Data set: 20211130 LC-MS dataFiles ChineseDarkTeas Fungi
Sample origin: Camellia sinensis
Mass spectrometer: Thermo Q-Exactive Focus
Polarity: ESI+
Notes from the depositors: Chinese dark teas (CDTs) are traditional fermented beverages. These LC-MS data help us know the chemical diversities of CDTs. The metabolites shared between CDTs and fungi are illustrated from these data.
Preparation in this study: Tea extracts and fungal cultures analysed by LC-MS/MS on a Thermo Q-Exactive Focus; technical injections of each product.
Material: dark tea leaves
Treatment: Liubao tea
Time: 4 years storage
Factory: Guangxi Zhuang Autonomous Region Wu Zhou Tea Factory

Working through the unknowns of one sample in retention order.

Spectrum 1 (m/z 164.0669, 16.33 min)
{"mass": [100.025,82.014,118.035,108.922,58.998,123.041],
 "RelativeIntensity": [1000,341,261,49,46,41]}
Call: Likely magnesium adduct ion: MgC6H10N3O+. Confidence 0.56.

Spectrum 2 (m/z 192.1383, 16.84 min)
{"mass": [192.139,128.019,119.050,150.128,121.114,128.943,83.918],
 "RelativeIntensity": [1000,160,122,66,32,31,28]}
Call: Ion C12H18NO+, likely [M+H]+ of C12H17NO; structure open.

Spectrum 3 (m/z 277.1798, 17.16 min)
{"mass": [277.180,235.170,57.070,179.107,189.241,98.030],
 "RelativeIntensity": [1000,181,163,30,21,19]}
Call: Tentatively (2,6-ditert-butyl-4-formylphenyl) acetate, CC(=O)Oc1c(C(C)(C)C)cc(C=O)cc1C(C)(C)C or a related isomer (C17H24O3, [M+H]+). Confidence 0.50.
Chance of each structure for C17H24O3 [M+H]+: (2,6-ditert-butyl-4-formylphenyl) acetate, CC(=O)Oc1c(C(C)(C)C)cc(C=O)cc1C(C)(C)C, p=28%; (2,4-ditert-butyl-6-formylphenyl) acetate, CC(=O)Oc1c(C=O)cc(C(C)(C)C)cc1C(C)(C)C, p=5%; (3,6-ditert-butyl-2-formylphenyl) acetate, CC(=O)Oc1c(C(C)(C)C)ccc(C(C)(C)C)c1C=O, p=3%; CC(=O)OC=C1C=C(C(C)(C)C)C(=O)C(C(C)(C)C)=C1, p=3%; other, p=61%
Fragment ions: m/z 277.180 precursor; m/z 235.170 C15H23O2+ loss of C2H2O; m/z 179.107 C11H15O2+ loss of C6H10O; m/z 57.070 C4H9+

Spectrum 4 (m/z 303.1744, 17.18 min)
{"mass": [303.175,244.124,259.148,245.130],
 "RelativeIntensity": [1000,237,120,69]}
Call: The ion is C22H23O+. This scan alone may not settle the call. Confidence 0.96.
Fragment ions: m/z 303.175 precursor; m/z 259.148 C20H19+ loss of C2H4O; m/z 244.124 C19H16+•

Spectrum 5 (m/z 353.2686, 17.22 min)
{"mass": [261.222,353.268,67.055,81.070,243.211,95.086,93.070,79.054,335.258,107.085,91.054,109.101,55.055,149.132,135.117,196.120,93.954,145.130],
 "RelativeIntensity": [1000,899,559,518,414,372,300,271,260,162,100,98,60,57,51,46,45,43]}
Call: Likely the lipid MG 18:3 (C21H36O4, [M+H]+). Confidence 0.88.
Fragment ions: m/z 353.268 precursor; m/z 335.258 C21H35O3+ loss of H2O; m/z 261.222 C18H29O+ loss of C3H8O3; m/z 243.211 C18H27+; m/z 149.132 C11H17+; m/z 135.117 C10H15+; m/z 109.101 C8H13+; m/z 107.085 C8H11+; m/z 95.086 C7H11+; m/z 93.070 C7H9+; m/z 91.054 C7H7+; m/z 81.070 C6H9+; m/z 79.054 C6H7+; m/z 67.055 C5H7+; m/z 55.055 C4H7+

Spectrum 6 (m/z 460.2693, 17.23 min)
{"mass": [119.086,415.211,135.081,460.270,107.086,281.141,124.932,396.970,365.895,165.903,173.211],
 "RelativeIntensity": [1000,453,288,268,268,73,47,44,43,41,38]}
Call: Tentative composition C26H38NO6+. This scan alone may not settle the call. Confidence 0.72.
Fragment ions: m/z 460.270 precursor; m/z 135.081 C9H11O+; m/z 119.086 C9H11+; m/z 107.086 C8H11+

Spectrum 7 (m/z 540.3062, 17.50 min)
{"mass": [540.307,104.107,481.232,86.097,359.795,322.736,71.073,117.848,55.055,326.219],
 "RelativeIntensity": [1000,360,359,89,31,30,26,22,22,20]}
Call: Ion C26H48NNaO7P+, likely [M+Na]+ of C26H48NO7P; structure open. Confidence 0.97.
Fragment ions: m/z 540.307 precursor; m/z 104.107 C5H14NO+; m/z 86.097 C5H12N+; m/z 55.055 C4H7+

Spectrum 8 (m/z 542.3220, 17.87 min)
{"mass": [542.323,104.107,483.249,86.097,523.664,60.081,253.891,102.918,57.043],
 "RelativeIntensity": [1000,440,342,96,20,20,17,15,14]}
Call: Ion C26H50NNaO7P+, likely [M+Na]+ of C26H50NO7P; structure open. Likely class: Glycerophospholipids. Confidence 0.94.
Fragment ions: m/z 542.323 precursor; m/z 483.249 C23H41NaO7P+ loss of C3H9N; m/z 104.107 C5H14NO+; m/z 86.097 C5H12N+; m/z 60.081 C3H10N+

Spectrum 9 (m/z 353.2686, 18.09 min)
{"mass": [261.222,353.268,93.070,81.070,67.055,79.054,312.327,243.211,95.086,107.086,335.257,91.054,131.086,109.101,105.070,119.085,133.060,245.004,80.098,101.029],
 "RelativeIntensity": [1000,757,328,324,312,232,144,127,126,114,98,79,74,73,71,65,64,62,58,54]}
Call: Likely the lipid MG 18:3 (C21H36O4, [M+H]+). Confidence 0.84.
Fragment ions: m/z 353.268 precursor; m/z 261.222 C18H29O+ loss of C3H8O3; m/z 243.211 C18H27+; m/z 131.086 C10H11+; m/z 119.085 C9H11+; m/z 109.101 C8H13+; m/z 107.086 C8H11+; m/z 105.070 C8H9+; m/z 95.086 C7H11+; m/z 93.070 C7H9+; m/z 91.054 C7H7+; m/z 81.070 C6H9+; m/z 79.054 C6H7+; m/z 67.055 C5H7+

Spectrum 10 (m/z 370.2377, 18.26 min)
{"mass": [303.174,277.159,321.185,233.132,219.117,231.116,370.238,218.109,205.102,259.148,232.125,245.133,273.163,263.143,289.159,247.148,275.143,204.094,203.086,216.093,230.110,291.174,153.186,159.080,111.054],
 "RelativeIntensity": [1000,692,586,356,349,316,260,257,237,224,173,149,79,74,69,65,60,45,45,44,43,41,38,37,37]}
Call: Ion C23H32NO3+, likely [M+NH4]+ of C23H28O3; structure open. Confidence 0.84.
Fragment ions: m/z 370.238 precursor; m/z 321.185 C22H25O2+ loss of CH7NO; m/z 303.174 C22H23O+ loss of CH9NO2; m/z 291.174 C21H23O+ loss of C2H9NO2; m/z 289.159 C21H21O+ loss of C2H11NO2; m/z 277.159 C20H21O+ loss of C3H11NO2; m/z 275.143 C20H19O+ loss of C3H13NO2; m/z 259.148 C20H19+; m/z 203.086 C16H11+

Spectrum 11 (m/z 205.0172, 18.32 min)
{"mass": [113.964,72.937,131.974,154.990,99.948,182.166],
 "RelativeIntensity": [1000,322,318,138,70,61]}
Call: Likely inorganic or metal-containing ion. Confidence 0.80.

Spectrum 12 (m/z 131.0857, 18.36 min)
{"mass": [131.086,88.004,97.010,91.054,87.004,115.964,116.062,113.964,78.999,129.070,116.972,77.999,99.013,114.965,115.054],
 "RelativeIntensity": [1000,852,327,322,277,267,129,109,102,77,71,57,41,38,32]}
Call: Tentative composition C10H11+. Some main peaks are unassigned, so the spectrum may be mixed.

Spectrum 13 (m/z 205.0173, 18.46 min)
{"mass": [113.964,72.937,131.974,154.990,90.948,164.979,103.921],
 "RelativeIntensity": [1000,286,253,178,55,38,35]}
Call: Likely inorganic or metal-containing ion. Confidence 0.80.

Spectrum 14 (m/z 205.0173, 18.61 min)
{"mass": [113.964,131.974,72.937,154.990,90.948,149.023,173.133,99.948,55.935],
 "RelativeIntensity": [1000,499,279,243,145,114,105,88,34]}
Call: Likely inorganic or metal-containing ion. Confidence 0.80.

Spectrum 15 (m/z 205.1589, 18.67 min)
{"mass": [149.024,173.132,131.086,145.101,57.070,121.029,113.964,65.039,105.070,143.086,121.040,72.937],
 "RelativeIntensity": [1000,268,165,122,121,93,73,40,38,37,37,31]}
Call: The ion is C14H21O+. This scan alone may not settle the call. Some main peaks are unassigned, so the spectrum may be mixed.

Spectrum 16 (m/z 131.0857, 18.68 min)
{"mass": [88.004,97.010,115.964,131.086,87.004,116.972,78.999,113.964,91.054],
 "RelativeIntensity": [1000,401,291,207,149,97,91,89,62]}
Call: Tentative composition C10H11+. Some main peaks are unassigned, so the spectrum may be mixed.

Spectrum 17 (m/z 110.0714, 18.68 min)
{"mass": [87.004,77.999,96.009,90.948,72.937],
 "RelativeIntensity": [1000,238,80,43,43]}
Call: Tentative composition C5H8N3+. This scan alone may not settle the call. Some main peaks are unassigned, so the spectrum may be mixed.

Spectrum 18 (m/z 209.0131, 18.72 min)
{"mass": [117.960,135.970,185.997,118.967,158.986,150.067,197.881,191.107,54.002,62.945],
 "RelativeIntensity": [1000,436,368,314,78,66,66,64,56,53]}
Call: Likely inorganic or metal-containing ion. Confidence 0.80.

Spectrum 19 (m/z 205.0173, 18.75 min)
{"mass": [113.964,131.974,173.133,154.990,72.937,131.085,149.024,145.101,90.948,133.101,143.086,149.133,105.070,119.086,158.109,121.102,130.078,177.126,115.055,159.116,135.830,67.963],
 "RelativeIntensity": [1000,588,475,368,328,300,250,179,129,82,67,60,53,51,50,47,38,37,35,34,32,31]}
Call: Likely inorganic or metal-containing ion. Confidence 0.80.
